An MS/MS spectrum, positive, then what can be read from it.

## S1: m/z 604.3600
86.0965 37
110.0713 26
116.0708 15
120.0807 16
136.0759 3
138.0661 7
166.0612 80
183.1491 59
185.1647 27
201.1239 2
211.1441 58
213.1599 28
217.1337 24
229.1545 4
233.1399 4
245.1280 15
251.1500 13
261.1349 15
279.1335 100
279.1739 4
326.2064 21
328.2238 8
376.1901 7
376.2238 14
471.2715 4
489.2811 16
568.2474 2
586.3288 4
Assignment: Small ions: 138.0661 C6H8N3O+, 120.0807 C8H10N+, 116.0708 C5H10NO2+, 110.0713 C5H8N3+, 86.0965 C5H12N+. Commonly read as 120.0807 (phenylalanine immonium), 110.0713 (histidine immonium), 86.0965 (leucine or isoleucine immonium), though other structures fit. Ranked ion formulas (unconfirmed): C32H50N3O8+ 0.31. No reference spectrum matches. It comes off at 170 s.

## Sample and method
Organisms in the study include: Pseudomonas, Bacillus
Acquired on: Q Exactive
Study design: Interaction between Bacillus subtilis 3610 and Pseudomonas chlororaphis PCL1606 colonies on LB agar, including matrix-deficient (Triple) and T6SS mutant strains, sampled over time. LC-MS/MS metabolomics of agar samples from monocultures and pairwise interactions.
Medium: LB agar
Time: 24 h
Dataset: Pseud Bac timecourse 2
